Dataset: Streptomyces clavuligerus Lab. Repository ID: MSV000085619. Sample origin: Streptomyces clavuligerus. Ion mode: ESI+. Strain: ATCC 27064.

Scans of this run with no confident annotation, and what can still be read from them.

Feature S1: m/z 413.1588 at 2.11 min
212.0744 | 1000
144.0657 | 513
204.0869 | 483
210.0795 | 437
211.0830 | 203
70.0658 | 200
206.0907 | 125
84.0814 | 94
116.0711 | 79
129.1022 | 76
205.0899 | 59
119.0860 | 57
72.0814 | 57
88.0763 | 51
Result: Losses from the precursor: C8H13NO5 to 210.0795. Small ions: 144.0657 C6H10NO3+, 129.1022 C6H13N2O+, 119.0860 C9H11+, 116.0711 C5H10NO2+, 88.0763 C4H10NO+, 84.0814 C5H10N+, 72.0814 C4H10N+.

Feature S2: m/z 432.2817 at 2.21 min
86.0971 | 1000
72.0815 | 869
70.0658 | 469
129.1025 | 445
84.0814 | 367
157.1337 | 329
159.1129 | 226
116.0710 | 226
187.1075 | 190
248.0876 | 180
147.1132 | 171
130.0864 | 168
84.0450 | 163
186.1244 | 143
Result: Best ion formula, uncertain: C19H38N5O6+.
Peaks:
- 248.0876 C8H14N3O6+ loss of C11H24N2
- 187.1075 C8H15N2O3+
- 186.1244 C8H16N3O2+
- 159.1129 C7H15N2O2+
- 157.1337 C8H17N2O+
- 147.1132 C6H15N2O2+
- 130.0864 C6H12NO2+
- 129.1025 C6H13N2O+
- 116.0710 C5H10NO2+
- 86.0971 C5H12N+
- 84.0814 C5H10N+
- 84.0450 C4H6NO+
- 72.0815 C4H10N+
- 70.0658 C4H8N+

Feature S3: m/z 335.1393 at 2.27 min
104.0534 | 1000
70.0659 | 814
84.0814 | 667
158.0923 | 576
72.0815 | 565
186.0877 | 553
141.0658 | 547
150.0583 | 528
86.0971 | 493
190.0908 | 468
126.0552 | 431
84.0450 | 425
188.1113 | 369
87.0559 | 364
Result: Small ions: 158.0923 C6H12N3O2+, 141.0658 C6H9N2O2+, 126.0552 C6H8NO2+, 87.0559 C3H7N2O+, 86.0971 C5H12N+, 84.0814 C5H10N+, 84.0450 C4H6NO+. Possible markers: 86.0971 (leucine or isoleucine immonium), 84.0814 (lysine or pipecolate immonium), 84.0450 (glutamate or glutamine fragment).

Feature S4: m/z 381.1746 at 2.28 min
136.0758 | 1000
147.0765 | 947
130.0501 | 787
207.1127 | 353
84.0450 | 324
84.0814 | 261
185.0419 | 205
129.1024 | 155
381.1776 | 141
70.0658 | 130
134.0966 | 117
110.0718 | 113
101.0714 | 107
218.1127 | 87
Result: Small ions: 147.0765 C5H11N2O3+, 136.0758 C8H10NO+, 134.0966 C9H12N+, 130.0501 C5H8NO3+, 129.1024 C6H13N2O+, 110.0718 C5H8N3+, 101.0714 C4H9N2O+, 84.0814 C5H10N+, 84.0450 C4H6NO+. Possible markers: 136.0758 (tyrosine immonium), 84.0814 (lysine or pipecolate immonium), 84.0450 (glutamate or glutamine fragment).

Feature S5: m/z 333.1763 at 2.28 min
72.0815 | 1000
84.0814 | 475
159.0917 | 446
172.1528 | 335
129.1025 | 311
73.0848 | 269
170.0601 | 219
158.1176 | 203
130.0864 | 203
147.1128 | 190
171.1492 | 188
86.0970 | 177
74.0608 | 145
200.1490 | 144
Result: Small ions: 171.1492 C9H19N2O+, 159.0917 C10H11N2+, 158.1176 C8H16NO2+, 147.1128 C6H15N2O2+, 130.0864 C6H12NO2+, 129.1025 C6H13N2O+, 86.0970 C5H12N+, 84.0814 C5H10N+. Possible markers: 159.0917 (tryptophan immonium), 86.0970 (leucine or isoleucine immonium), 84.0814 (lysine or pipecolate immonium).

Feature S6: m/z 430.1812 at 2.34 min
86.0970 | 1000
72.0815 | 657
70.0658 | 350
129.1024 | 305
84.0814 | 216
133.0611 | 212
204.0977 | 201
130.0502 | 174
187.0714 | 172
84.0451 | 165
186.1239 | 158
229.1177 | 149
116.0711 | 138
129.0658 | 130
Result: Small ions: 130.0502 C5H8NO3+, 129.1024 C6H13N2O+, 129.0658 C5H9N2O2+, 116.0711 C5H10NO2+, 86.0970 C5H12N+, 84.0814 C5H10N+, 84.0451 C4H6NO+, 70.0658 C4H8N+. Possible markers: 86.0970 (leucine or isoleucine immonium), 84.0814 (lysine or pipecolate immonium), 84.0451 (glutamate or glutamine fragment).

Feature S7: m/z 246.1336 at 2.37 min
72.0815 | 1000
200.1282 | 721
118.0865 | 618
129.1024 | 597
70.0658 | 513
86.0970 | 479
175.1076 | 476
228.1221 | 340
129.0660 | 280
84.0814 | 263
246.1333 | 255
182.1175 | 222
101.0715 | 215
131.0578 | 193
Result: Likely formula C11H19NO5 ([M+H]+, ion C11H20NO5+). Class: Carboxylic acids and derivatives.
Peaks:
- 246.1333 precursor
- 200.1282 C10H18NO3+ loss of CH2O2
- 182.1175 C10H16NO2+ loss of CH2O2 + H2O
- 118.0865 C5H12NO2+ loss of C6H8O3
- 86.0970 C5H12N+ loss of C6H8O5
- 84.0814 C5H10N+ loss of C6H10O5
- 72.0815 C4H10N+ loss of C7H10O5
- 70.0658 C4H8N+ loss of C7H12O5

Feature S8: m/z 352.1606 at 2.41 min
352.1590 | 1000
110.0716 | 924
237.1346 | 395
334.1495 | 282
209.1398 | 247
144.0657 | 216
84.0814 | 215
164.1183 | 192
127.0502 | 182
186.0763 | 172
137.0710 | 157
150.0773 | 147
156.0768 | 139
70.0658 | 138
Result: Small ions: 164.1183 C9H14N3+, 156.0768 C6H10N3O2+, 150.0773 C6H8N5+, 144.0657 C6H10NO3+, 137.0710 C7H9N2O+, 127.0502 C5H7N2O2+, 110.0716 C5H8N3+, 84.0814 C5H10N+. Possible markers: 110.0716 (histidine immonium), 84.0814 (lysine or pipecolate immonium).

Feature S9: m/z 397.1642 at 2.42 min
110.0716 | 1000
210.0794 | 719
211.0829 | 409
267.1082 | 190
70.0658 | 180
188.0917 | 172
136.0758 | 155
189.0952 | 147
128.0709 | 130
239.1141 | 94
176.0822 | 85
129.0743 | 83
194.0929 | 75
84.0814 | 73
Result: Small ions: 136.0758 C8H10NO+, 128.0709 C6H10NO2+, 110.0716 C5H8N3+, 84.0814 C5H10N+. Possible markers: 136.0758 (tyrosine immonium), 110.0716 (histidine immonium).

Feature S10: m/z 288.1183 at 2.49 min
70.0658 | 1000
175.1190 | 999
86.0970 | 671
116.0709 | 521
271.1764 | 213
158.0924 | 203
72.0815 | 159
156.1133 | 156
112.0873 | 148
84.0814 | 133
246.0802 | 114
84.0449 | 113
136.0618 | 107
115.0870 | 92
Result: Losses from the precursor: C6H8O6 to 112.0873. Small ions: 158.0924 C6H12N3O2+, 156.1133 C7H14N3O+, 136.0618 C5H6N5+, 116.0709 C5H10NO2+, 115.0870 C5H11N2O+, 112.0873 C5H10N3+, 86.0970 C5H12N+, 84.0814 C5H10N+, 84.0449 C4H6NO+. Possible markers: 86.0970 (leucine or isoleucine immonium).

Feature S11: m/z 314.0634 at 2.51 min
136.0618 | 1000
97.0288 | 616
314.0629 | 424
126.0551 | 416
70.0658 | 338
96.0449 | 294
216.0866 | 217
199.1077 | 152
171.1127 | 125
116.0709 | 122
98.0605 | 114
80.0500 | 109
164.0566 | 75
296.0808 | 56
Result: Losses from the precursor: H3PO4 to 216.0866. Small ions: 164.0566 C6H6N5O+, 136.0618 C5H6N5+, 126.0551 C6H8NO2+, 116.0709 C5H10NO2+, 98.0605 C5H8NO+, 97.0288 C5H5O2+, 96.0449 C5H6NO+, 80.0500 C5H6N+, 70.0658 C4H8N+. Possible markers: 136.0618 (protonated adenine), 70.0658 (proline immonium).

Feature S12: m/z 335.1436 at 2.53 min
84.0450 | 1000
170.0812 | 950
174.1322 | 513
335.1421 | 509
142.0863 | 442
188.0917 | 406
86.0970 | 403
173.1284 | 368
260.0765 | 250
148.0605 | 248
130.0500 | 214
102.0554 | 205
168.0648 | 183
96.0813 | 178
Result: Small ions: 173.1284 C8H17N2O2+, 170.0812 C8H12NO3+, 148.0605 C5H10NO4+, 142.0863 C7H12NO2+, 130.0500 C5H8NO3+, 102.0554 C4H8NO2+, 96.0813 C6H10N+, 86.0970 C5H12N+, 84.0450 C4H6NO+. Possible markers: 86.0970 (leucine or isoleucine immonium), 84.0450 (glutamate or glutamine fragment).

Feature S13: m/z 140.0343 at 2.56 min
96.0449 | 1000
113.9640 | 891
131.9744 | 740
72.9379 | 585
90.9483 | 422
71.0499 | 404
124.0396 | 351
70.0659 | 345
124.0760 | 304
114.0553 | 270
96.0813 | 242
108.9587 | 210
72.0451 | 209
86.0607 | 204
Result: Best ion formula, uncertain: C6H6NO3+. The call may need more than this one scan. Some main peaks are unassigned, so the spectrum may be mixed.

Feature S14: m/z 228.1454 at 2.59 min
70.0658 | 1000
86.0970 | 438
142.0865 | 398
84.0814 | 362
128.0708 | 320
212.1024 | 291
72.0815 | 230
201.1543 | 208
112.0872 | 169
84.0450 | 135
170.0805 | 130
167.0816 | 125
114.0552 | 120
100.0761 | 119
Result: Best ion formula, uncertain: C9H18N5O2+. The call may need more than this one scan.
Peaks:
- 170.0805 C6H10N4O2+•
- 167.0816 C8H11N2O2+ loss of CH7N3
- 142.0865 C7H12NO2+ loss of C2H6N4
- 128.0708 C6H10NO2+ loss of C3H8N4
- 114.0552 C5H8NO2+ loss of C4H10N4
- 112.0872 C5H10N3+ loss of C4H8N2O2
- 100.0761 C5H10NO+ loss of C4H8N4O
- 86.0970 C5H12N+ loss of C4H6N4O2
- 84.0814 C5H10N+ loss of C4H8N4O2
- 84.0450 C4H6NO+ loss of C5H12N4O
- 72.0815 C4H10N+ loss of C5H8N4O2
- 70.0658 C4H8N+ loss of C5H10N4O2

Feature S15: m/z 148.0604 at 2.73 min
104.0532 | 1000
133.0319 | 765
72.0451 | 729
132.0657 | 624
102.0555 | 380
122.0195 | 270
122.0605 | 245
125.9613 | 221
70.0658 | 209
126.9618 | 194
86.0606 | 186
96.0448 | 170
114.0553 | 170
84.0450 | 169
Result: Best ion formula, uncertain: C5H10NO4+. Some main peaks are unassigned, so the spectrum may be mixed.

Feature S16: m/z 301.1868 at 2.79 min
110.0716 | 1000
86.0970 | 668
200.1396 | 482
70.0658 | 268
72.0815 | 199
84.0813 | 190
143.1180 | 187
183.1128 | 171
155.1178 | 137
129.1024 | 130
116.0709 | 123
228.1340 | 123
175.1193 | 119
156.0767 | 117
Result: Best ion formula, uncertain: C13H25N4O4+. The call may need more than this one scan.
Peaks:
- 228.1340 C10H18N3O3+ loss of C3H7NO
- 200.1396 C9H18N3O2+ loss of C4H7NO2
- 183.1128 C9H15N2O2+ loss of C4H10N2O2
- 175.1193 C6H15N4O2+ loss of C7H10O2
- 156.0767 C6H10N3O2+ loss of C7H15NO2
- 155.1178 C8H15N2O+ loss of C5H10N2O3
- 143.1180 C7H15N2O+ loss of C6H10N2O3
- 129.1024 C6H13N2O+ loss of C7H12N2O3
- 116.0709 C5H10NO2+ loss of C8H15N3O2
- 110.0716 C5H8N3+ loss of C8H17NO4
- 86.0970 C5H12N+
- 84.0813 C5H10N+
- 72.0815 C4H10N+
- 70.0658 C4H8N+
Candidates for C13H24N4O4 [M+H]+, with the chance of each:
- CC(C)CC(N)C(=O)NCC(=O)N1CC(O)CC1C(N)=O (in silico): 0.09
- CCC(C)C(N)C(=O)NCC(=O)N1CC(O)CC1C(N)=O (in silico): 0.05
- not listed: 0.86

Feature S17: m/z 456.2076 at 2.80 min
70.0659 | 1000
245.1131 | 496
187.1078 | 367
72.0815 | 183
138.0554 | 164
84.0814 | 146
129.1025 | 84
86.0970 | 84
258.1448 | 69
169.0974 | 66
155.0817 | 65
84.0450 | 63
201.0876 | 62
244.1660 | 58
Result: Likely formula C18H33NO12 ([M+H]+, ion C18H34NO12+). This scan alone may not settle the call.
Peaks:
- 138.0554 C7H8NO2+
- 86.0970 C5H12N+
- 84.0814 C5H10N+
- 84.0450 C4H6NO+
- 72.0815 C4H10N+
- 70.0659 C4H8N+
Candidates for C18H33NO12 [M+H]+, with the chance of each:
- CC(C)CC(NCC1(O)OCC(O)C(OC2OC(CO)C(O)C(O)C2O)C1O)C(=O)O: 0.21
- CC(C)CC(NCC1(O)OC(CO)C(OC2OC(CO)C(O)C(O)C2O)C1O)C(=O)O: 0.12
- not listed: 0.67

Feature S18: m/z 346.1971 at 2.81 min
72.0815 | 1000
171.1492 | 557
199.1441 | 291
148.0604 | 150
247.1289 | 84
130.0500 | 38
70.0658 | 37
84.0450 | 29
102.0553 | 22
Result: Tentatively Val-Val-Glu, CC(C)C(N)C(=O)NC(C(=O)NC(CCC(=O)O)C(=O)O)C(C)C or a related isomer (C15H27N3O6, [M+H]+). Class: Polypeptides.
Peaks:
- 247.1289 C10H19N2O5+ loss of C5H9NO
- 199.1441 C10H19N2O2+ loss of C5H9NO4
- 171.1492 C9H19N2O+ loss of C6H9NO5
- 148.0604 C5H10NO4+ loss of C10H18N2O2
- 72.0815 C4H10N+
Candidates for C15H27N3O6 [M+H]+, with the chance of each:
- Val-Val-Glu, CC(C)C(N)C(=O)NC(C(=O)NC(CCC(=O)O)C(=O)O)C(C)C: 0.65
- not listed: 0.35

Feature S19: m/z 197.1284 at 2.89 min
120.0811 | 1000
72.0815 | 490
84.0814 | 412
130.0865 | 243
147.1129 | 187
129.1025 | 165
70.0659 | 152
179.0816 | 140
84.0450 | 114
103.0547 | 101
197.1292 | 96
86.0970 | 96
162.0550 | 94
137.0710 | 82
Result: Best ion formula, uncertain: C10H17N2O2+.
Peaks:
- 197.1292 precursor
- 147.1129 C6H15N2O2+ loss of C4H2
- 137.0710 C7H9N2O+ loss of C3H8O
- 130.0865 C6H12NO2+ loss of C4H5N
- 129.1025 C6H13N2O+ loss of C4H4O
- 120.0811 C8H10N+ loss of C2H7NO2
- 103.0547 C8H7+ loss of C2H10N2O2
- 86.0970 C5H12N+ loss of C5H5NO2
- 84.0814 C5H10N+ loss of C5H7NO2
- 84.0450 C4H6NO+ loss of C6H11NO
- 72.0815 C4H10N+ loss of C6H7NO2
- 70.0659 C4H8N+ loss of C6H9NO2
Candidates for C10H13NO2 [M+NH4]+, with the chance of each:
- Methyl l-phenylalaninate, COC(=O)C(N)Cc1ccccc1: 0.11
- not listed: 0.89

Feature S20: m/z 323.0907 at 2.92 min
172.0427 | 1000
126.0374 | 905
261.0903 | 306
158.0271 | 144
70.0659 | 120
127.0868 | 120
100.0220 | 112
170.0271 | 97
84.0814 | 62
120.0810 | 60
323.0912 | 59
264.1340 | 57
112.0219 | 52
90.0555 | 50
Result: Tentative formulas, best first: C11H19N2O7S+ 0.72. Top candidate: [M+H]+ of C11H18N2O7S. Assuming C11H19N2O7S+: assigned ions: 261.0903 C10H17N2O4S+, 172.0427 C7H10NO2S+, 170.0271 C7H8NO2S+, 158.0271 C6H8NO2S+, 127.0868 C6H11N2O+, 126.0374 C6H8NS+, 120.0810 C8H10N+, 112.0219 C5H6NS+, 100.0220 C4H6NS+, 90.0555 C3H8NO2+, 84.0814 C5H10N+, 70.0659 C4H8N+.

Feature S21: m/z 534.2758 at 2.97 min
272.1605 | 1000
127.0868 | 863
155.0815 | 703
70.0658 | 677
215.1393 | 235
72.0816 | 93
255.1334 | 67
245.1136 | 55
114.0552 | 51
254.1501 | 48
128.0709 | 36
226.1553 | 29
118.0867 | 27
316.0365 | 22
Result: Small ions: 155.0815 C7H11N2O2+, 127.0868 C6H11N2O+, 114.0552 C5H8NO2+.

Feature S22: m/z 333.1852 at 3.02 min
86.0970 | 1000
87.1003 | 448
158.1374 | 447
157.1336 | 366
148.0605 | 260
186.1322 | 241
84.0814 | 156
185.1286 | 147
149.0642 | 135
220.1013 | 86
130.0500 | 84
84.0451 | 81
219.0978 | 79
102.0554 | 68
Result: Small ions: 157.1336 C8H17N2O+, 130.0500 C5H8NO3+, 102.0554 C4H8NO2+, 86.0970 C5H12N+, 84.0814 C5H10N+, 84.0451 C4H6NO+. Possible markers: 86.0970 (leucine or isoleucine immonium), 84.0814 (lysine or pipecolate immonium).

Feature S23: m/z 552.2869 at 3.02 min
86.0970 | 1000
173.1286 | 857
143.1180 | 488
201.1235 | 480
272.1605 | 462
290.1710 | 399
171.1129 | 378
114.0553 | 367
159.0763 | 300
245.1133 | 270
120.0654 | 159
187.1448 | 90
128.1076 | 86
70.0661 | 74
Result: Small ions: 173.1286 C8H17N2O2+, 171.1129 C8H15N2O2+, 159.0763 C6H11N2O3+, 143.1180 C7H15N2O+, 128.1076 C7H14NO+, 120.0654 C4H10NO3+, 114.0553 C5H8NO2+, 86.0970 C5H12N+. Possible markers: 86.0970 (leucine or isoleucine immonium).

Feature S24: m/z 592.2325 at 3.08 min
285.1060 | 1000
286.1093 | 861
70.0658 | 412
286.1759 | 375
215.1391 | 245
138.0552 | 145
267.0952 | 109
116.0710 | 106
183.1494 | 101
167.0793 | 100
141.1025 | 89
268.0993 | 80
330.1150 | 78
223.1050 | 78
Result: Small ions: 141.1025 C7H13N2O+, 138.0552 C7H8NO2+, 116.0710 C5H10NO2+.

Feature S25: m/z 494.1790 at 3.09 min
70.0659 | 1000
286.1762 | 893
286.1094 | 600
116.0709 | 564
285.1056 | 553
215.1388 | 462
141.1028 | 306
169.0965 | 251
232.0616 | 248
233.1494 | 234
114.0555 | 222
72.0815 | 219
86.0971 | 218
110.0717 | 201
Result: Small ions: 141.1028 C7H13N2O+, 116.0709 C5H10NO2+, 114.0555 C5H8NO2+, 110.0717 C5H8N3+, 86.0971 C5H12N+. Possible markers: 110.0717 (histidine immonium), 86.0971 (leucine or isoleucine immonium).

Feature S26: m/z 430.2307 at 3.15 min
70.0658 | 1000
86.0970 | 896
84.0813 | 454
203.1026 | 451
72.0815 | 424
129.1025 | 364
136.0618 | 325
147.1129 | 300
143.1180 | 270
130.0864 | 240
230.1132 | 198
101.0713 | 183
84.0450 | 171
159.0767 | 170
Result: Small ions: 159.0767 C6H11N2O3+, 147.1129 C6H15N2O2+, 143.1180 C7H15N2O+, 136.0618 C5H6N5+, 130.0864 C6H12NO2+, 129.1025 C6H13N2O+, 101.0713 C4H9N2O+, 86.0970 C5H12N+, 84.0813 C5H10N+, 84.0450 C4H6NO+. Possible markers: 136.0618 (protonated adenine), 86.0970 (leucine or isoleucine immonium), 84.0813 (lysine or pipecolate immonium).

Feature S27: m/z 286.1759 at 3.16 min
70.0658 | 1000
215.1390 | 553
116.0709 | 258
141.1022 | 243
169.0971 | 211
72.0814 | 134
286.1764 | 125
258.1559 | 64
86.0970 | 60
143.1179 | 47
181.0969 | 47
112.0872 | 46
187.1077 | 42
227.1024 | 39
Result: Tentatively Ala-Pro-Val, CC(N)C(=O)N1CCCC1C(=O)NC(C(=O)O)C(C)C or a related isomer (C13H23N3O4, [M+H]+).
Peaks:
- 286.1764 precursor
- 215.1390 C10H19N2O3+ loss of C3H5NO
- 187.1077 C8H15N2O3+ loss of C5H9NO
- 181.0969 C9H13N2O2+ loss of C4H11NO2
- 169.0971 C8H13N2O2+ loss of C5H11NO2
- 143.1179 C7H15N2O+ loss of C6H9NO3
- 141.1022 C7H13N2O+ loss of C6H11NO3
- 116.0709 C5H10NO2+ loss of C8H14N2O2
- 112.0872 C5H10N3+ loss of C8H14O4
- 86.0970 C5H12N+
- 72.0814 C4H10N+
- 70.0658 C4H8N+
Candidates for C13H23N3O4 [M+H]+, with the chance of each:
- Ala-Pro-Val, CC(N)C(=O)N1CCCC1C(=O)NC(C(=O)O)C(C)C: 0.63
- not listed: 0.37

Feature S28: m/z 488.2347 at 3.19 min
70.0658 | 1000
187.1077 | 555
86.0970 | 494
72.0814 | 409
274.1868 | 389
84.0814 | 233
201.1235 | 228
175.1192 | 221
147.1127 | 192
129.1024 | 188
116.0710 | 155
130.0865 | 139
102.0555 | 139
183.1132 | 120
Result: Best ion formula, uncertain: C20H34N5O9+.
Peaks:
- 201.1235 C9H17N2O3+
- 187.1077 C8H15N2O3+
- 183.1132 C9H15N2O2+
- 175.1192 C6H15N4O2+
- 147.1127 C6H15N2O2+
- 130.0865 C6H12NO2+
- 129.1024 C6H13N2O+
- 116.0710 C5H10NO2+
- 102.0555 C4H8NO2+
- 86.0970 C5H12N+
- 84.0814 C5H10N+
- 72.0814 C4H10N+
- 70.0658 C4H8N+

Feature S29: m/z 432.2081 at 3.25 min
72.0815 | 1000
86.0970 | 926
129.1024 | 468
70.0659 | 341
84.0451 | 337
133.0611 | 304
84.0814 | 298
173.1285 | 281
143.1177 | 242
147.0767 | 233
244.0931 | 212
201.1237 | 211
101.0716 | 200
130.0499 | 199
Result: Small ions: 173.1285 C8H17N2O2+, 147.0767 C5H11N2O3+, 143.1177 C7H15N2O+, 130.0499 C5H8NO3+, 129.1024 C6H13N2O+, 101.0716 C4H9N2O+, 86.0970 C5H12N+, 84.0814 C5H10N+, 84.0451 C4H6NO+. Possible markers: 86.0970 (leucine or isoleucine immonium), 84.0814 (lysine or pipecolate immonium), 84.0451 (glutamate or glutamine fragment).
